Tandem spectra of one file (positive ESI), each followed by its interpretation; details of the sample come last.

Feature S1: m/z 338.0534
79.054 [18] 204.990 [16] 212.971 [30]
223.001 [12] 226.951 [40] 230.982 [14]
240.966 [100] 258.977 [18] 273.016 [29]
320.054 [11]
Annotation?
Reads as iron adduct ion (FeC13H18N2O5+). Retention time: 0.6 min.

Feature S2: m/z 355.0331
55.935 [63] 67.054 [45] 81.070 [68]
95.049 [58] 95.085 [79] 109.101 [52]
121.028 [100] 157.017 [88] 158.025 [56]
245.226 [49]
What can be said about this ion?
Low-mass fragments fit 109.101 C8H13+, 95.085 C7H11+, 95.049 C6H7O+, 81.070 C6H9+, 67.054 C5H7+. Retention time: 0.5 min.

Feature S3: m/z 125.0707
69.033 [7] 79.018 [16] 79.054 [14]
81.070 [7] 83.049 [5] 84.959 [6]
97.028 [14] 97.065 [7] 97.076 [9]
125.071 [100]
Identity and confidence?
Ion C6H9N2O+, likely [M+H]+ of C6H8N2O; structure open. Retention time: 0.5 min.
Peak assignments: 125.071: C6H9N2O+ (precursor); 97.076: C5H9N2+ loss of CO; 83.049: C5H7O+ loss of CH2N2; 79.018: C5H3O+ loss of CH6N2; 69.033: C4H5O+ loss of C2H4N2

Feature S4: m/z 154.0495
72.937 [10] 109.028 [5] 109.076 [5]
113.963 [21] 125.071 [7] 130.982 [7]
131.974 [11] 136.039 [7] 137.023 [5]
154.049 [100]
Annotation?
Composition C7H8NO3+; not identified further. This scan alone may not settle the call. Retention time: 0.7 min.

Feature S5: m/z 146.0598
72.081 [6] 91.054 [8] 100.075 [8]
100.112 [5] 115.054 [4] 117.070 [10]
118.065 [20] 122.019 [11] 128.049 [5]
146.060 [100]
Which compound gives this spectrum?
Composition C9H8NO+; not identified further. Retention time: 0.6 min.

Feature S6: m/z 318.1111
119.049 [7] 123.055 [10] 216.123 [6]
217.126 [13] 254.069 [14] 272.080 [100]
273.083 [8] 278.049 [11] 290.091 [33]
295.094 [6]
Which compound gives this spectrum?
Low-mass fragments fit 123.055 C6H7N2O+. Retention time: 0.6 min.

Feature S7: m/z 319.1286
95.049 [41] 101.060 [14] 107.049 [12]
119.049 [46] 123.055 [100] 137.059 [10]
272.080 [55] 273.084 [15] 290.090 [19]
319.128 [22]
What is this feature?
Low-mass fragments fit 137.059 C8H9O2+, 123.055 C6H7N2O+, 107.049 C7H7O+, 101.060 C5H9O2+, 95.049 C6H7O+. Retention time: 0.5 min.

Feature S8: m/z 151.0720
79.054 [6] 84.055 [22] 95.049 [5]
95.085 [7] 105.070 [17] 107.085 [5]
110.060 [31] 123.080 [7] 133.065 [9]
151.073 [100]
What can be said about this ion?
Low-mass fragments fit 110.060 C6H8NO+, 95.085 C7H11+, 95.049 C6H7O+, 84.055 C3H6N3+, 79.054 C6H7+. Retention time: 0.5 min.

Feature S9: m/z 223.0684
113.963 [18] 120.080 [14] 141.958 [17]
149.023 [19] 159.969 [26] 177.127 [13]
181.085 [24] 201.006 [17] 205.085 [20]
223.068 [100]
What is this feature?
Composition C8H12N2NaO4+; not identified further. Another ion of the same compound would help confirm this. Retention time: 0.6 min.

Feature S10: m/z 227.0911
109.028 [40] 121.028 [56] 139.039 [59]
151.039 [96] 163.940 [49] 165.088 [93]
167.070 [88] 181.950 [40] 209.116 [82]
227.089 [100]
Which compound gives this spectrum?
Mass differences fit C2H4O2 to 167.070. Low-mass fragments fit 139.039 C7H7O3+, 109.028 C6H5O2+. Retention time: 0.6 min.

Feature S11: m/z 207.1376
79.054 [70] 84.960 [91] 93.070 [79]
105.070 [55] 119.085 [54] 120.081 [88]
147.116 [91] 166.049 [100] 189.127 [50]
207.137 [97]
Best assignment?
Mass differences fit H2O to 189.127, C2H4O2 to 147.116. Low-mass fragments fit 147.116 C11H15+, 119.085 C9H11+, 105.070 C8H9+, 93.070 C7H9+, 79.054 C6H7+. Retention time: 0.5 min.

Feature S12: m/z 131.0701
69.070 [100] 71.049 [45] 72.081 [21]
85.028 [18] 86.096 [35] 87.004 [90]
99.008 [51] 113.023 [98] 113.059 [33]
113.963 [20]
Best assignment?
Mass differences fit H2O to 113.059, C2H6O to 85.028, C2H4O2 to 71.049. Low-mass fragments fit 113.059 C6H9O2+, 85.028 C4H5O2+, 71.049 C4H7O+, 69.070 C5H9+. Retention time: 0.5 min.

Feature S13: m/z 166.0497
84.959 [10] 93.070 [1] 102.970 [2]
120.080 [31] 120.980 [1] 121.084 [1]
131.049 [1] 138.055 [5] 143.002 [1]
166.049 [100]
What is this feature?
Ion formula probably C8H8NO3+. This scan alone may not settle the call. Retention time: 0.5 min.

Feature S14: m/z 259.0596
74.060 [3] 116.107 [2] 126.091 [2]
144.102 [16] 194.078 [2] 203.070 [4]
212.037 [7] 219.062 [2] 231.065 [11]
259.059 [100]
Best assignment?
Composition C14H11O5+; not identified further. This scan alone may not settle the call. Retention time: 0.6 min.

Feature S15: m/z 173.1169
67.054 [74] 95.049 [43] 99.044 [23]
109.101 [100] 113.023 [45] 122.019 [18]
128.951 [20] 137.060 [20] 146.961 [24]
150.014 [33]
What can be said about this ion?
Mass differences fit CH2O2 + H2O to 109.101. Low-mass fragments fit 109.101 C8H13+, 99.044 C5H7O2+, 67.054 C5H7+. Retention time: 0.5 min.

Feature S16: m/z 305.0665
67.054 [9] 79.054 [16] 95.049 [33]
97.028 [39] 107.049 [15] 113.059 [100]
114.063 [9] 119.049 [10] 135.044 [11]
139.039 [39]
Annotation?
Ranked ion formulas (unconfirmed): C16H9N4O3+ (score 0.15, explains 92%). Low-mass fragments fit 139.039 C7H7O3+, 113.059 C6H9O2+, 107.049 C7H7O+, 97.028 C5H5O2+, 95.049 C6H7O+, 79.054 C6H7+, 67.054 C5H7+. Retention time: 0.6 min.

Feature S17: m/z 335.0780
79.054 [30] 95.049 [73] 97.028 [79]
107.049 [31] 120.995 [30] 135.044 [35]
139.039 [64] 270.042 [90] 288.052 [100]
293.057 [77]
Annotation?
Likely metal adduct ion. Retention time: 0.7 min.

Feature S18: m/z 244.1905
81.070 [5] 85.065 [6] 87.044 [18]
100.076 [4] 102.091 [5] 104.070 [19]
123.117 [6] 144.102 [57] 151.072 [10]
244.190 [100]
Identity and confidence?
Ion C13H26NO3+, likely [M+H]+ of C13H25NO3; structure open. Retention time: 0.5 min.
Possible structures for C13H25NO3 [M+H]+ (probability): CC(=O)OCCN1C(C)(C)CC(O)CC1(C)C (in silico) 9%; CC1(C)CC(O)CC(C)(C)N1CCCC(=O)O 3%; not listed 88%
Peak assignments: 244.190: C13H26NO3+ (precursor); 144.102: C7H14NO2+; 123.117: C9H15+; 104.070: C4H10NO2+; 102.091: C5H12NO+; 100.076: C5H10NO+; 87.044: C4H7O2+; 85.065: C5H9O+; 81.070: C6H9+

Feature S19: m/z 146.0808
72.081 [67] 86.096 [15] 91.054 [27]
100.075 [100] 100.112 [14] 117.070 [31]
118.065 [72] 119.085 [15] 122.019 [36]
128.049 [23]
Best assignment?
Ion C6H12NO3+, likely [M+H]+ of C6H11NO3; structure open. Retention time: 0.7 min.

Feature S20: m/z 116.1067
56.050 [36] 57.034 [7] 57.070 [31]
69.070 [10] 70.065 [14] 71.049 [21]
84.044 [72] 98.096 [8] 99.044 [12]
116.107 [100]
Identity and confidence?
Composition C6H14NO+; not identified further. May be an in-source fragment. Retention time: 0.5 min.
Peak assignments: 116.107: C6H14NO+ (precursor); 98.096: C6H12N+ loss of H2O; 71.049: C4H7O+ loss of C2H7N; 70.065: C4H8N+ loss of C2H6O; 69.070: C5H9+ loss of CH5NO; 57.070: C4H9+ loss of C2H5NO; 57.034: C3H5O+ loss of C3H9N; 56.050: C3H6N+ loss of C3H8O

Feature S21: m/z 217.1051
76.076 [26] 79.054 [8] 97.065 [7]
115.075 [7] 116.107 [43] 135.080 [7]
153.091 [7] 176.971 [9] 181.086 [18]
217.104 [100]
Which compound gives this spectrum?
Likely inorganic or metal-containing ion. This scan alone may not settle the call. Retention time: 0.6 min.

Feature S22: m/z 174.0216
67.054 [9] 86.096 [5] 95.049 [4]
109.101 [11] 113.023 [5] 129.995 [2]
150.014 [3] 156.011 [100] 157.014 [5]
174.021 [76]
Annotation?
Ion formula probably C6H8NO3S+. Retention time: 0.6 min.
Possible structures for C6H7NO3S [M+H]+ (probability): 2-(1-hydroxyethyl)-1,3-thiazole-4-carboxylic acid, CC(O)c1nc(C(=O)O)cs1 14%; not listed 86%
Peak assignments: 174.021: C6H8NO3S+ (precursor); 156.011: C6H6NO2S+ loss of H2O; 113.023: C5H5O3+ loss of CH3NS; 95.049: C6H7O+ loss of HNO2S; 67.054: C5H7+

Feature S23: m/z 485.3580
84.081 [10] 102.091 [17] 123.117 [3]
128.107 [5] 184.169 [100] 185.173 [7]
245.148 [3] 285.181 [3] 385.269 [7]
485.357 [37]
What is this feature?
Ion formula probably C26H49N2O6+. Retention time: 0.6 min.
Possible structures for C26H48N2O6 [M+H]+ (probability): CC1(C)CC(O)CC(C)(C)N1CCOC(=O)CCC(=O)OCCN1C(C)(C)CC(O)CC1(C)C (in silico) 16%; not listed 84%
Peak assignments: 485.357: C26H49N2O6+ (precursor); 385.269: C20H37N2O5+; 184.169: C11H22NO+; 128.107: C7H14NO+; 102.091: C5H12NO+; 84.081: C5H10N+

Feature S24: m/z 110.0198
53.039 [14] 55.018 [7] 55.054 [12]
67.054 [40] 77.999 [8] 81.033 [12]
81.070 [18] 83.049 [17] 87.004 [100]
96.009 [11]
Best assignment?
Low-mass fragments fit 55.018 C3H3O+. Retention time: 0.6 min.

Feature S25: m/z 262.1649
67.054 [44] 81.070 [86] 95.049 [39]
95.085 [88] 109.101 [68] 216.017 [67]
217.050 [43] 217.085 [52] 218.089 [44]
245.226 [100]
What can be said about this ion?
Ion formula probably C12H24NO5+. This scan alone may not settle the call. Retention time: 0.5 min.
Peak assignments: 109.101: C8H13+; 95.085: C7H11+; 95.049: C6H7O+; 81.070: C6H9+; 67.054: C5H7+

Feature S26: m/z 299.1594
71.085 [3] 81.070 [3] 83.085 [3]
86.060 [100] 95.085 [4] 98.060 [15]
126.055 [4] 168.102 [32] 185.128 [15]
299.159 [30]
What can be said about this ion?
Ion formula probably C14H23N2O5+. Retention time: 0.4 min.
Peak assignments: 299.159: C14H23N2O5+ (precursor); 185.128: C9H17N2O2+; 168.102: C9H14NO2+; 98.060: C5H8NO+; 86.060: C4H8NO+

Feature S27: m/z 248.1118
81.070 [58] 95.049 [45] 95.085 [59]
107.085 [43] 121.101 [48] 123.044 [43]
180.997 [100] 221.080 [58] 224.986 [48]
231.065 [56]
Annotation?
Ion C10H18NO6+, likely [M+NH4]+ of C10H14O6; structure open. This scan alone may not settle the call. Retention time: 0.7 min.
Peak assignments: 123.044: C7H7O2+; 121.101: C9H13+; 107.085: C8H11+; 95.085: C7H11+; 95.049: C6H7O+; 81.070: C6H9+

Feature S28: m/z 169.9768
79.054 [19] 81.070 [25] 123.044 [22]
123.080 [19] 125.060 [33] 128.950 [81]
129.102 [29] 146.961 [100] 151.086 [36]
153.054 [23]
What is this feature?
Reads as iron adduct ion (FeC4H6N2O2+). This scan alone may not settle the call. Retention time: 0.6 min.

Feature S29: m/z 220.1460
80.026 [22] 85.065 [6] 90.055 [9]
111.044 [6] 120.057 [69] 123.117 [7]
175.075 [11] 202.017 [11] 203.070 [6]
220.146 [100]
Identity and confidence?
Ion C11H23ClNO+, likely [M+H]+ of C11H22ClNO; structure open. Retention time: 0.5 min.
Possible structures for C11H22ClNO [M+H]+ (probability): CC1(C)CC(O)CC(C)(C)N1CCCl (in silico) 13%; not listed 87%
Peak assignments: 220.146: C11H23ClNO+ (precursor); 123.117: C9H15+ loss of C2H8ClNO; 120.057: C5H11ClN+; 85.065: C5H9O+; 80.026: C2H7ClN+

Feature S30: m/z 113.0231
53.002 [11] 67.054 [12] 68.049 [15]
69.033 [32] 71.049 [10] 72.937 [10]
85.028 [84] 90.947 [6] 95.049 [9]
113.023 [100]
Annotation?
Ion C5H5O3+, likely [M+H]+ of C5H4O3; structure open. Retention time: 0.5 min.
Possible structures for C5H4O3 [M+H]+ (probability): Citraconic anhydride, CC1=CC(=O)OC1=O 4%; 2,7-dioxabicyclo[4.1.0]hept-4-en-3-one, O=C1C=CC2OC2O1 4%; 5-hydroxyfuran-2-carbaldehyde, O=Cc1ccc(O)o1 3%; not listed 89%
Peak assignments: 113.023: C5H5O3+ (precursor); 85.028: C4H5O2+ loss of CO; 69.033: C4H5O+ loss of CO2; 53.002: C3HO+ loss of C2H4O2

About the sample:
Sample origin: Alternaria
Mass spectrometer: Q Exactive
Method: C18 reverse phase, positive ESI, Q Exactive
Extract: ethyl acetate
Material: fungal culture extract
Time: 3 weeks
Project: Chemical and Genetic Fungal Diversity
Accession: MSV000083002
